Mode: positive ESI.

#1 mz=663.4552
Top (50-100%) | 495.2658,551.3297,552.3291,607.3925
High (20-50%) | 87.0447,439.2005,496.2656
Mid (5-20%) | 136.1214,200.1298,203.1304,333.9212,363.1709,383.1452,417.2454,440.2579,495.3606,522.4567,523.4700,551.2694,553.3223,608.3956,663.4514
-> C42H64O4P+; most likely C42H63O4P as [M+H]+. No structure assigned. Elutes at 580 s.

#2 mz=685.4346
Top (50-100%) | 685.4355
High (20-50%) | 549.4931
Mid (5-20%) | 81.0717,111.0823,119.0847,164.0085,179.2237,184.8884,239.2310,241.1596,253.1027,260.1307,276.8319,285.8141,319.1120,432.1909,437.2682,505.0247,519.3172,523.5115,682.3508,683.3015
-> The ion is C42H63NaO4P+. This ion alone may not settle the call. Elutes at 523 s.

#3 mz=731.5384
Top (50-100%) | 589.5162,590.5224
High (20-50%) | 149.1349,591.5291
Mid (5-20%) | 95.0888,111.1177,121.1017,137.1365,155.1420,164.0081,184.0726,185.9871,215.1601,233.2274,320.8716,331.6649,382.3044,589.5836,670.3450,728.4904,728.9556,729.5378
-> Low-mass fragments fit 121.1017 C9H13+, 111.1177 C8H15+. Elutes at 626 s.

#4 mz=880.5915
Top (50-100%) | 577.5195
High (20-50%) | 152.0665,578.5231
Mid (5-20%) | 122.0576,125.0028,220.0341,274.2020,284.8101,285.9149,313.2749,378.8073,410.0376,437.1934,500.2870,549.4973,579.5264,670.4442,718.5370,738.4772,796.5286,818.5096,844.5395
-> Ion formula probably C45H87NO13P+. Elutes at 584 s.
Fragment ions: 274.2020: C14H28NO4+; 500.2870: C25H42NO9+; 549.4973: C32H70O4P+; 577.5195: C37H69O4+; 718.5370: C39H77NO8P+; 796.5286: C40H79NO12P+; 818.5096: C42H77NO12P+

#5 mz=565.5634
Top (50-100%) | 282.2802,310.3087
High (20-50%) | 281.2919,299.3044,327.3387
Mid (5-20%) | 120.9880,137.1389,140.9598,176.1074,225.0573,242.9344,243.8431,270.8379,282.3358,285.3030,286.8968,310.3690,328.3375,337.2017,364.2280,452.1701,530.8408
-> [M+H]+ of C36H72N2O2; a weak lead is N-[2-(hexadecanoylamino)ethyl]octadecanamide, CCCCCCCCCCCCCCCCCC(=O)NCCNC(=O)CCCCCCCCCCCCCCC or something close to it. A better scan would help confirm this. Elutes at 623 s.
Structure candidates for C36H72N2O2 [M+H]+, most likely first: N-[2-(hexadecanoylamino)ethyl]octadecanamide, CCCCCCCCCCCCCCCCCC(=O)NCCNC(=O)CCCCCCCCCCCCCCC 0.69; other 0.31
Fragment ions: 281.2919: C18H37N2+; 282.2802: C18H36NO+; 299.3044: C18H39N2O+; 310.3087: C20H40NO+; 327.3387: C20H43N2O+

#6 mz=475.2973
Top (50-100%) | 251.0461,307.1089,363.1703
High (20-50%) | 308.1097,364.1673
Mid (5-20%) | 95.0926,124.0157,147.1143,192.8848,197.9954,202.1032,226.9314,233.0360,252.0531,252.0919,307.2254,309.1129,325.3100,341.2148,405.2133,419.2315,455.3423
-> C28H44O4P+; most likely C28H43O4P as [M+H]+. No structure assigned. Class: Organic phosphoric acids and derivatives. Elutes at 504 s.
Structure candidates for C28H43O4P [M+H]+, most likely first: bis(2,4-ditert-butylphenyl) hydrogen phosphate, CC(C)(C)c1ccc(OP(=O)(O)Oc2ccc(C(C)(C)C)cc2C(C)(C)C)c(C(C)(C)C)c1 0.30; bis(2,6-ditert-butylphenyl) hydrogen phosphate, CC(C)(C)c1cccc(C(C)(C)C)c1OP(=O)(O)Oc1c(C(C)(C)C)cccc1C(C)(C)C 0.07; CC(C)(C)CC(C)(C)c1ccc(OP(=O)(O)Oc2ccc(C(C)(C)CC(C)(C)C)cc2)cc1 0.04; bis(3,5-ditert-butylphenyl) hydrogen phosphate, CC(C)(C)c1cc(OP(=O)(O)Oc2cc(C(C)(C)C)cc(C(C)(C)C)c2)cc(C(C)(C)C)c1 0.03; other 0.56
Fragment ions: 251.0461: C12H12O4P+; 307.1089: C16H20O4P+; 363.1703: C20H28O4P+; 419.2315: C24H36O4P+

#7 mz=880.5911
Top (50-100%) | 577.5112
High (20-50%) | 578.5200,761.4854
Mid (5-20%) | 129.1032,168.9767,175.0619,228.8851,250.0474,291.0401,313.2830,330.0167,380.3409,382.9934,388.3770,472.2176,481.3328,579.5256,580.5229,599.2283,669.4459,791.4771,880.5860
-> C45H87NO13P+; most likely C45H83O13P as [M+NH4]+. No structure assigned. Class: Glycerophospholipids. Elutes at 515 s.
Fragment ions: 291.0401: C14H12O5P+; 388.3770: C23H50NO3+; 880.5860: C45H87NO13P+ precursor

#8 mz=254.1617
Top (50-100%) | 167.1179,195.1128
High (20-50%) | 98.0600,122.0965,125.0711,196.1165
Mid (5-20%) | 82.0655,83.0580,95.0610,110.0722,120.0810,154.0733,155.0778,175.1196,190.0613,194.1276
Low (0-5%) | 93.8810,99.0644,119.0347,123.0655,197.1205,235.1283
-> [M+H]+ of C11H19N5O2; a weak lead is Verpacamide A, NC(N)=NCCCC1NC(=O)C2CCCN2C1=O or something close to it. Class: Carboxylic acids and derivatives. Elutes at 20 s.
Structure candidates for C11H19N5O2 [M+H]+, most likely first: Verpacamide A, NC(N)=NCCCC1NC(=O)C2CCCN2C1=O 0.63; other 0.37
Fragment ions: 82.0655: C5H8N+; 95.0610: C5H7N2+; 98.0600: C5H8NO+; 119.0347: C5H3N4+; 120.0810: C8H10N+; 122.0965: C8H12N+; 123.0655: C5H7N4+; 125.0711: C6H9N2O+; 167.1179: C9H15N2O+; 175.1196: C6H15N4O2+; 194.1276: C10H16N3O+; 195.1128: C10H15N2O2+

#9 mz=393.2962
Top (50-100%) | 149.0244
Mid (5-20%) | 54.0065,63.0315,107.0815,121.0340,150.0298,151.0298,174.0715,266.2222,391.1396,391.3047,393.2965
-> The ion is C22H42NaO4+. A better scan would help confirm this. Elutes at 588 s.

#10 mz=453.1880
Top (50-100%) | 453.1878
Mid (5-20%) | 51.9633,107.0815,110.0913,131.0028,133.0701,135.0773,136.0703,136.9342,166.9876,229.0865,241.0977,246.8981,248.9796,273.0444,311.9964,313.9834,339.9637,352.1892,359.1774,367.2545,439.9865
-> Ion formula probably C24H30NaO7+. This ion alone may not settle the call. Elutes at 350 s.

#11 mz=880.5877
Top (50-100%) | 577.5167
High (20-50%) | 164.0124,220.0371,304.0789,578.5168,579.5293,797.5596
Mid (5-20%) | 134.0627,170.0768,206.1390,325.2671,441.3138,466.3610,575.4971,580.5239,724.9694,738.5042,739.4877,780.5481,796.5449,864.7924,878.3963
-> Ion formula probably C45H87NO13P+. Elutes at 548 s.
Fragment ions: 206.1390: C9H20NO4+; 577.5167: C37H69O4+; 796.5449: C44H79NO9P+

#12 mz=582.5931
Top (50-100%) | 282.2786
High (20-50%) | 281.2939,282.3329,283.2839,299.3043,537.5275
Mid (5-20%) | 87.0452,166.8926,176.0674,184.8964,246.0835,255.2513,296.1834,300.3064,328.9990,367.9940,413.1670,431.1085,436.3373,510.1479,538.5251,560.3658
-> The ion is C36H76N3O2+. This ion alone may not settle the call. Much of the strong signal is not assigned to this ion. Elutes at 635 s.

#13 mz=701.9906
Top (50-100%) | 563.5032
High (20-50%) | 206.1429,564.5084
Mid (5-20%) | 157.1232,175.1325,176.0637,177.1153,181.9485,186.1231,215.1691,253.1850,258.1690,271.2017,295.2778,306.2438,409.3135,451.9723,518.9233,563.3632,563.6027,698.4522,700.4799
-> Low-mass fragments fit 157.1232 C9H17O2+. Elutes at 637 s.

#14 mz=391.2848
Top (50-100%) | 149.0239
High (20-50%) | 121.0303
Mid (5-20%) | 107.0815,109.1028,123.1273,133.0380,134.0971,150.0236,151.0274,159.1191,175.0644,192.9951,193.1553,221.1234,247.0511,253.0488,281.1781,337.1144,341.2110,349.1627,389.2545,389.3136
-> C24H39O4+; most likely C24H38O4 as [M+H]+. No structure assigned. Elutes at 592 s.

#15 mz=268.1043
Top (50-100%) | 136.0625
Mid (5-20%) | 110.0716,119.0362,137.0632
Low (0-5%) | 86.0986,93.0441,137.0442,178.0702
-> Likely Adenosine, Nc1ncnc2c1ncn2C1OC(CO)C(O)C1O (C10H13N5O4, [M+H]+). Class: Purine nucleosides. Elutes at 31 s.
Structure candidates for C10H13N5O4 [M+H]+, most likely first: Adenosine, Nc1ncnc2c1ncn2C1OC(CO)C(O)C1O 0.88; other 0.12
Fragment ions: 110.0716: C5H8N3+

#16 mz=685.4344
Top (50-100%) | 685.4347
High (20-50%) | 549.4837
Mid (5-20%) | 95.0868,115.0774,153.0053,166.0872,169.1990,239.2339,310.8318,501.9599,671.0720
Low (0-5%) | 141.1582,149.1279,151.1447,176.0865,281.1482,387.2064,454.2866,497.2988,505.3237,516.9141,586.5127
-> The ion is C42H63NaO4P+. This ion alone may not settle the call. Elutes at 568 s.

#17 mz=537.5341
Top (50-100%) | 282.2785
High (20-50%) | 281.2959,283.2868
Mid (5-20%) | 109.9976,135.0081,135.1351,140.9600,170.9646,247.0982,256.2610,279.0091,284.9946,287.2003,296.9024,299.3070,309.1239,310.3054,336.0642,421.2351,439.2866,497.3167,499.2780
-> Ion formula probably C34H69N2O2+. Elutes at 629 s.
Structure candidates for C34H68N2O2 [M+H]+, most likely first: N-[2-(hexadecanoylamino)ethyl]hexadecanamide, CCCCCCCCCCCCCCCC(=O)NCCNC(=O)CCCCCCCCCCCCCCC 0.20; 2-hexyl-N-[2-(2-hexyldecanoylamino)ethyl]decanamide, CCCCCCCCC(CCCCCC)C(=O)NCCNC(=O)C(CCCCCC)CCCCCCCC 0.03; other 0.77
Fragment ions: 256.2610: C16H34NO+; 281.2959: C18H37N2+; 282.2785: C18H36NO+; 299.3070: C18H39N2O+

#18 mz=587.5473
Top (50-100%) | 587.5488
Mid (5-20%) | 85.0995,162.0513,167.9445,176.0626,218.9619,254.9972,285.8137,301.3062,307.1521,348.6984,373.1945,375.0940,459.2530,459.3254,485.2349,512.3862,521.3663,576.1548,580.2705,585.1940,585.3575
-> Ion formula probably C36H72N2NaO2+. This ion alone may not settle the call. Elutes at 620 s.

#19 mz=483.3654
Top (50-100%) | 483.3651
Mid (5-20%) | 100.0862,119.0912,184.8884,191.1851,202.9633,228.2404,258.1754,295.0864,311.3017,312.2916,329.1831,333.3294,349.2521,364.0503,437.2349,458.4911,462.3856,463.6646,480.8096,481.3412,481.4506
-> Ion formula probably C26H52NaO6+. This ion alone may not settle the call. Elutes at 580 s.

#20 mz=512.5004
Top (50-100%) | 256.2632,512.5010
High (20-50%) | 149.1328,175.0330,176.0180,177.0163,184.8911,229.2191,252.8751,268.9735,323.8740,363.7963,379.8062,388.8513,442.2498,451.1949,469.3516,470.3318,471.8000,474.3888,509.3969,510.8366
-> Ion formula probably C32H66NO3+. A better scan would help confirm this. Much of the strong signal is not assigned to this ion. Elutes at 645 s.

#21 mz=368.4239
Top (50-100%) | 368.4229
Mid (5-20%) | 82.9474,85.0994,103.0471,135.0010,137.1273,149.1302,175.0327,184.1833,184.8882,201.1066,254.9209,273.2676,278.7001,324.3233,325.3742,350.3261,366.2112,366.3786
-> Ion formula probably C25H54N+. A better scan would help confirm this. Much of the strong signal is not assigned to this ion. Elutes at 636 s.

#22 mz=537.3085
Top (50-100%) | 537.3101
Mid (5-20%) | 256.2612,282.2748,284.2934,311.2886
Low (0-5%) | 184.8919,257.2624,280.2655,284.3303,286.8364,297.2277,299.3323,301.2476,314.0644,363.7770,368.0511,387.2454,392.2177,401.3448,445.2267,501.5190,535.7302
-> Ion formula probably C31H47NaO4P+. This ion alone may not settle the call. Elutes at 574 s.

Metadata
Organism listed for the study: Homo sapiens
Instrument: maXis
Preparation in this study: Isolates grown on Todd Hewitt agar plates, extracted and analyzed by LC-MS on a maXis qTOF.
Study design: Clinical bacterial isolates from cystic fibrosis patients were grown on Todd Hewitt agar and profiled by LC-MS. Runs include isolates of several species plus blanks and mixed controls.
Medium: Todd Hewitt agar
Material: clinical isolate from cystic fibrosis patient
Study: CF Strains Todd Hewitt Agar
Accession: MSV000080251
